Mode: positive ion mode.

{"spectrum_id": 1, "selected_ion_mz": 166.0883, "peak_mz": [91.053,93.070,102.047,103.054,104.057,107.046,118.066,120.081,121.084], "intensity": [0.05,0.08,0.04,1.00,0.15,0.03,0.04,0.66,0.08], "assignment": ["C7H7+ (loss of C2H5NO2)","C7H9+ (loss of C2H3NO2)","","C8H7+ (loss of CH5NO2)","","","C8H8N+ (loss of CH4O2)","C8H10N+ (loss of CH2O2)",""]}
ID: Tentatively Phenylalanine, NC(Cc1ccccc1)C(=O)O (C9H11NO2, [M+H]+). (p = 0.51). It comes off at 4.3 min.
Candidates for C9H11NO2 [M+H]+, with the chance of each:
- Phenylalanine, NC(Cc1ccccc1)C(=O)O (51%)
- something else (49%)

{"spectrum_id": 2, "selected_ion_mz": 166.0884, "peak_mz": [92.057,93.067,102.046,102.994,103.054,104.056,105.066,107.048,109.965,110.983,118.060,120.081,121.085], "intensity": [0.03,0.05,0.10,0.03,1.00,0.12,0.03,0.04,0.03,0.03,0.05,0.84,0.15], "assignment": ["","","","","C8H7+ (loss of CH5NO2)","","","","","","","C8H10N+ (loss of CH2O2)",""]}
ID: C9H12NO2+; most likely C9H11NO2 as [M+H]+. No structure assigned. This scan alone may not settle the call. (p = 0.77). It comes off at 4.6 min.
Candidates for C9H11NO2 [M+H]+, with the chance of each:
- Phenylalanine, NC(Cc1ccccc1)C(=O)O (26%)
- something else (74%)

{"spectrum_id": 3, "selected_ion_mz": 166.0882, "peak_mz": [91.056,93.070,95.063,102.045,103.054,104.058,107.050,108.065,118.064,118.938,119.072,120.081,121.084,129.043], "intensity": [0.09,0.06,0.04,0.06,1.00,0.13,0.04,0.03,0.06,0.05,0.07,0.68,0.16,0.04], "assignment": ["C7H7+ (loss of C2H5NO2)","C7H9+ (loss of C2H3NO2)","","","C8H7+ (loss of CH5NO2)","","","","C8H8N+ (loss of CH4O2)","","","C8H10N+ (loss of CH2O2)","",""]}
ID: Tentatively Phenylalanine, NC(Cc1ccccc1)C(=O)O (C9H11NO2, [M+H]+). (p = 0.51). It comes off at 5.3 min.
Candidates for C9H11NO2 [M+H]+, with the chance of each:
- Phenylalanine, NC(Cc1ccccc1)C(=O)O (51%)
- something else (49%)

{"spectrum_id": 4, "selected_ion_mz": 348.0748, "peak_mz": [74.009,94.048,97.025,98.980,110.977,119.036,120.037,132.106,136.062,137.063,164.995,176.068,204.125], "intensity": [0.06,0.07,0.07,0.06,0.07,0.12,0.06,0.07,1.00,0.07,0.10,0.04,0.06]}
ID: C10H15N5O7P+; most likely C10H14N5O7P as [M+H]+. No structure assigned. This scan alone may not settle the call. (p = 0.79). It comes off at 7.7 min.
Candidates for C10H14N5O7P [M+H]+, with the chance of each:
- 2'-Adenylic acid, Nc1ncnc2c1ncn2C1OC(CO)C(O)C1OP(=O)(O)O (20%)
- Nc1ncnc2c1ncn2C1OC(CO)C2OP(O)(O)(O)OC21 (6%)
- 3'-AMP, Nc1ncnc2c1ncn2C1OC(CO)C(OP(=O)(O)O)C1O (3%)
- adenosine 5'-monophosphate, Nc1ncnc2c1ncn2C1OC(COP(=O)(O)O)C(O)C1O (3%)
- something else (68%)

{"spectrum_id": 5, "selected_ion_mz": 182.0833, "peak_mz": [65.990,90.946,91.055,92.056,95.048,96.051,96.937,97.863,97.970,99.973,102.970,103.052,106.064,107.050,107.076,108.053,108.080,109.064,110.074,116.966,117.057,118.066,118.962,119.049,120.053,120.127,123.043,124.048,126.030,136.074,136.963,137.079], "intensity": [0.08,0.07,0.85,0.13,0.42,0.08,0.07,0.09,0.08,0.09,0.06,0.06,0.07,0.48,0.09,0.07,0.06,0.10,0.09,0.07,0.11,0.16,0.07,1.00,0.27,0.07,0.38,0.07,0.07,0.67,0.07,0.05], "assignment": ["","","C7H7+ (loss of C2H5NO3)","","C6H7O+ (loss of C3H5NO2)","","","","","","","","C7H8N+ (loss of C2H4O3)","C7H7O+ (loss of C2H5NO2)","","","C7H10N+ (loss of C2H2O3)","C7H9O+ (loss of C2H3NO2)","","","","C8H8N+ (loss of CH2O2 + H2O)","","C8H7O+ (loss of CH5NO2)","","","C7H7O2+ (loss of C2H5NO)","","","C8H10NO+ (loss of CH2O2)","",""]}
ID: Tentatively Tyrosine, NC(Cc1ccc(O)cc1)C(=O)O (C9H11NO3, [M+H]+). (p = 0.60). It comes off at 8.8 min.
Candidates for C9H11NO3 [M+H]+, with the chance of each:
- Tyrosine, NC(Cc1ccc(O)cc1)C(=O)O (60%)
- something else (40%)

{"spectrum_id": 6, "selected_ion_mz": 590.1320, "peak_mz": [97.029,98.031,110.034,135.031,135.050,151.900,152.057,153.057,154.060,163.040,181.048,191.041,209.063,212.062,226.122,227.066,238.034,267.989,309.046,323.094,345.189,363.107,473.163], "intensity": [0.15,0.03,0.04,0.08,0.03,0.03,1.00,0.14,0.04,0.03,0.05,0.03,0.07,0.03,0.03,0.06,0.03,0.03,0.03,0.05,0.03,0.03,0.03], "assignment": ["C5H5O2+","","","","","","","","","","","","","","","","","","","","","",""]}
ID: [M+H]+ of C19H24N7O13P; a weak lead is Nc1nc2c(ncn2C2OC(COP(=O)(O)OCC3OC(n4ccc(=O)[nH]c4=O)C(O)C3O)C(O)C2O)c(=O)[nH]1 or something close to it. Likely class: Purine nucleotides. (p = 0.51). It comes off at 14.3 min.
Candidates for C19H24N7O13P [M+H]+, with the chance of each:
- Nc1nc2c(ncn2C2OC(CO)C(OP(=O)(O)OCC3OC(n4ccc(=O)[nH]c4=O)C(O)C3O)C2O)c(=O)[nH]1 (10%)
- N=c1nc(O)c2ncn(C3OC(COP(=O)(O)OC4C(O)C(CO)OC4n4ccc(O)nc4=O)C(O)C3O)c2[nH]1 (6%)
- Nc1nc2c(ncn2C2OC(COP(=O)(O)OC3C(CO)OC(n4ccc(=O)[nH]c4=O)C3O)C(O)C2O)c(=O)[nH]1 (5%)
- Nc1nc2c(ncn2C2OC(COP(=O)(O)OCC3OC(n4ccc(=O)[nH]c4=O)C(O)C3O)C(O)C2O)c(=O)[nH]1 (4%)
- something else (75%)

{"spectrum_id": 7, "selected_ion_mz": 551.1090, "peak_mz": [97.030,113.036,113.081,114.039,115.039,118.083,120.066,125.034,129.100,133.036,145.054,148.045,155.046,165.062,173.055,179.049,181.051,182.952,186.123,191.043,192.045,193.096,196.059,209.065,213.018,214.084,223.076,227.066,227.148,230.113,240.097,245.073,289.168,329.125,335.130,485.225], "intensity": [0.48,0.55,0.07,0.07,0.12,0.09,0.08,0.07,0.06,0.08,0.07,0.07,0.07,0.06,0.07,0.07,0.13,0.06,0.08,0.07,0.07,0.07,0.07,0.08,0.07,0.07,0.07,1.00,0.08,0.07,0.07,0.07,0.07,0.07,0.12,0.07], "assignment": ["C5H5O2+","","C4H9N4+","","","","C4H10NO3+","C5H5N2O2+","","","","","","","C6H9N2O4+","","","","C8H16N3O2+","","","C10H13N2O2+","","","","","","","C10H19N4O2+","C9H16N3O4+","C10H14N3O4+","","C15H21N4O2+","","",""]}
ID: Ion formula probably C18H24N4O14P+. (p = 0.56). It comes off at 14.5 min.
Candidates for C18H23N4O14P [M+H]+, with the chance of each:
- Uridylyl-(3',5')-uridine, O=c1ccn(C2OC(COP(=O)(O)OC3C(CO)OC(n4ccc(=O)[nH]c4=O)C3O)C(O)C2O)c(=O)[nH]1 (40%)
- something else (60%)

{"spectrum_id": 8, "selected_ion_mz": 281.1528, "peak_mz": [91.053,110.070,114.090,116.070,117.074,118.064,119.049,120.080,120.116,121.066,122.070,123.043,124.046,124.080,129.100,133.040,134.033,136.075,137.078,140.082,143.988,144.081,146.995,151.051,156.072,157.108,165.054,166.079,173.089,178.082,182.081,198.079,207.072,208.107,220.110,243.082], "intensity": [0.13,0.08,0.07,0.11,0.10,0.06,0.33,0.18,0.07,0.06,0.07,0.17,0.06,0.06,0.06,0.08,0.07,1.00,0.13,0.06,0.07,0.07,0.07,0.06,0.07,0.07,0.08,0.07,0.07,0.07,0.06,0.07,0.07,0.06,0.06,0.06], "assignment": ["C7H7+","","","C5H10NO2+","","C8H8N+","C8H7O+","C8H10N+","","C8H9O+","","","","","","C7H5N2O+","","C8H10NO+","","","","C10H10N+","","C7H7N2O2+","","","C9H9O3+","","","","C9H12NO3+ (loss of C5H9NO)","","","","",""]}
ID: C14H21N2O4+; most likely C14H20N2O4 as [M+H]+. No structure assigned. Likely class: Carboxylic acids and derivatives. (p = 0.79). It comes off at 14.6 min.

{"spectrum_id": 9, "selected_ion_mz": 205.1001, "peak_mz": [91.054,103.052,115.054,116.061,117.057,118.065,119.068,128.060,130.065,131.074,132.081,133.085,142.064,143.073,144.080,145.063,146.060,147.064,155.061,159.091,170.058], "intensity": [0.07,0.04,0.54,0.06,0.16,1.00,0.16,0.03,0.23,0.04,0.22,0.10,0.24,0.62,0.19,0.06,0.41,0.08,0.06,0.05,0.08], "assignment": ["C7H7+","","C9H7+ (loss of C2H6N2O2)","","","C8H8N+ (loss of C3H5NO2)","","","C9H8N+ (loss of C2H5NO2)","","C9H10N+ (loss of C2H3NO2)","","C10H8N+ (loss of CH5NO2)","","C10H10N+ (loss of CH3NO2)","","C9H8NO+ (loss of C2H5NO)","","C10H7N2+ (loss of CH6O2)","C10H11N2+ (loss of CH2O2)",""]}
ID: C11H13N2O2+; most likely C11H12N2O2 as [M+H]+. No structure assigned. (p = 0.85). It comes off at 14.6 min.
Candidates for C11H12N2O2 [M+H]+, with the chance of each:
- Tryptophan, NC(Cc1c[nH]c2ccccc12)C(=O)O (15%)
- something else (85%)

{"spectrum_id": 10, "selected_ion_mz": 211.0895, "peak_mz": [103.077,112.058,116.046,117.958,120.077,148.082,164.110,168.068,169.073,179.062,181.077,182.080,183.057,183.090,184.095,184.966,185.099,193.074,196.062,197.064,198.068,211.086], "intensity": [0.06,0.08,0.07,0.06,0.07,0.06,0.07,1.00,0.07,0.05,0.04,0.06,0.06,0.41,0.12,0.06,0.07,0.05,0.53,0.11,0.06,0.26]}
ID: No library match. Candidate ion formulas, none certain: C13H11N2O+ 0.61. The first would be C13H10N2O as [M+H]+. If C13H11N2O+: assigned ions: 193.074 C13H9N2+, 183.090 C12H11N2+, 183.057 C11H7N2O+, 181.077 C12H9N2+, 179.062 C12H7N2+. It comes off at 14.7 min.

{"spectrum_id": 11, "selected_ion_mz": 253.1219, "peak_mz": [94.065,102.054,103.057,106.072,107.051,110.069,115.959,117.070,118.063,120.080,121.086,122.062,128.053,131.045,134.090,144.042,144.082,148.115,155.077,157.112,160.100,166.092,175.119,196.128,219.088,219.874,224.078,225.034], "intensity": [0.07,0.07,0.14,0.07,0.07,0.07,0.06,0.06,0.06,1.00,0.12,0.07,0.08,0.08,0.07,0.07,0.17,0.22,0.07,0.07,0.08,0.04,0.04,0.06,0.06,0.06,0.07,0.08], "assignment": ["C6H8N+","C4H8NO2+","","","C7H7O+","","","C9H9+","","C8H10N+","","C7H8NO+","","C4H7N2O3+","","","C10H10N+","","","","","","","","","","",""]}
ID: Ion formula probably C12H17N2O4+. This scan alone may not settle the call. (p = 0.66). It comes off at 15.1 min.

{"spectrum_id": 12, "selected_ion_mz": 298.0998, "peak_mz": [109.097,110.071,111.096,116.069,117.999,119.036,119.956,120.083,121.031,123.058,123.092,135.965,136.038,136.062,137.063,147.075,157.127,162.058,162.093,163.046,164.095,177.989,183.065,185.066,196.103,199.093,206.938,211.147,214.052,222.118,228.093,231.045,233.099,265.089,270.085,283.047], "intensity": [0.09,0.06,0.06,0.10,0.06,0.07,0.06,0.07,0.06,0.08,0.07,0.07,0.07,1.00,0.08,0.08,0.07,0.07,0.07,0.07,0.08,0.07,0.06,0.05,0.09,0.08,0.08,0.11,0.06,0.07,0.07,0.07,0.08,0.07,0.07,0.06], "assignment": ["","C5H8N3+","","","","C5H3N4+","","","C4H9O2S+","C3H11N2OS+","C7H11N2+","","","C5H6N5+","","","","C6H12NO2S+","","","","","","C6H9N4O3+","","","","","C9H12NO3S+ (loss of C2H4N4)","","","","","","",""]}
ID: Ion formula probably C11H16N5O3S+. This scan alone may not settle the call. (p = 0.69). It comes off at 15.2 min.
Candidates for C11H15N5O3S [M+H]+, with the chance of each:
- 5'-methylthioadenosine, CSCC1OC(n2cnc3c(N)ncnc32)C(O)C1O (5%)
- CSC1C(O)C(CO)OC1n1cnc2c(N)ncnc21 (3%)
- CC1(n2cnc3c(N)ncnc32)OC(CO)C(O)C1S (3%)
- something else (89%)

{"spectrum_id": 13, "selected_ion_mz": 267.1378, "peak_mz": [72.982,95.061,98.064,102.046,103.055,105.069,107.048,108.082,110.069,115.088,119.072,120.081,121.083,126.088,130.086,133.061,139.084,146.057,147.062,147.118,148.074,150.094,153.071,153.111,156.010,158.104,160.072,162.094,166.087,167.062,175.117,177.077,192.163,195.088,220.098,236.120], "intensity": [0.07,0.09,0.11,0.08,0.19,0.07,0.07,0.08,0.07,0.09,0.14,1.00,0.20,0.07,0.08,0.08,0.09,0.11,0.07,0.07,0.07,0.07,0.07,0.07,0.09,0.07,0.07,0.09,0.08,0.07,0.07,0.07,0.07,0.08,0.09,0.07], "assignment": ["","C5H7N2+","","","C8H7+","C8H9+","C7H7O+","C7H10N+","","C5H11N2O+","C5H11O3+","C8H10N+","","","C6H12NO2+","C4H9N2O3+","","","","C11H15+","C9H10NO+","","C12H9+","","","","","","C9H12NO2+","","","","","","C12H14NO3+ (loss of CH5NO)",""]}
ID: Ion formula probably C13H19N2O4+. This scan alone may not settle the call. (p = 0.59). It comes off at 15.3 min.

{"spectrum_id": 14, "selected_ion_mz": 205.1002, "peak_mz": [91.054,105.070,115.054,116.050,117.058,118.065,119.069,127.054,130.066,131.065,132.047,132.080,133.084,140.049,142.065,143.072,144.081,145.084,146.060,147.064,155.062,159.090,170.061,189.072], "intensity": [0.06,0.04,0.50,0.05,0.23,1.00,0.17,0.06,0.23,0.03,0.04,0.29,0.05,0.04,0.17,0.55,0.25,0.03,0.26,0.04,0.04,0.12,0.10,0.03], "assignment": ["C7H7+","","C9H7+ (loss of C2H6N2O2)","C8H6N+ (loss of C3H7NO2)","","C8H8N+ (loss of C3H5NO2)","","C10H7+ (loss of CH6N2O2)","C9H8N+ (loss of C2H5NO2)","","","C9H10N+ (loss of C2H3NO2)","","","C10H8N+ (loss of CH5NO2)","","C10H10N+ (loss of CH3NO2)","","C9H8NO+ (loss of C2H5NO)","","","","C11H8NO+ (loss of H2O + NH3)",""]}
ID: Tentatively Tryptophan, NC(Cc1c[nH]c2ccccc12)C(=O)O (C11H12N2O2, [M+H]+). (p = 0.50). It comes off at 15.8 min.
Candidates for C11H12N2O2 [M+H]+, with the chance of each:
- Tryptophan, NC(Cc1c[nH]c2ccccc12)C(=O)O (50%)
- something else (50%)

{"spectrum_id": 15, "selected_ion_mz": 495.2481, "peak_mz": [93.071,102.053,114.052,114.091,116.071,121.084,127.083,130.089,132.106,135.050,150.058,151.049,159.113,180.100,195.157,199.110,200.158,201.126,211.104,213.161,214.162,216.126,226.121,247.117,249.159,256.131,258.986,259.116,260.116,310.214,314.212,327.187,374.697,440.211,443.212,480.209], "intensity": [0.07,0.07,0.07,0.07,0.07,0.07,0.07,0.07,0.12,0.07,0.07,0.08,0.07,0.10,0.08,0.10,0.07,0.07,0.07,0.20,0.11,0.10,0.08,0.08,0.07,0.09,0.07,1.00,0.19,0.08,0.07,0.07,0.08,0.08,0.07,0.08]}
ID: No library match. Formula: undetermined. By mass alone: 116.071 C5H10NO2+, 93.071 C7H9+. It comes off at 16.1 min.

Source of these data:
Source: Pseudomonas aeruginosa
MS platform: maXis
Preparation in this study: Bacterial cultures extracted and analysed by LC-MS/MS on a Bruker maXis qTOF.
Genotype: phzF2 transposon insertion mutant
Treatment: phenazine-1-carboxylic acid
Strain: PAO1 phzF2 transposon mutant
Study: Paeruginosa PAO1 - PhzF2 metabolomics
Accession: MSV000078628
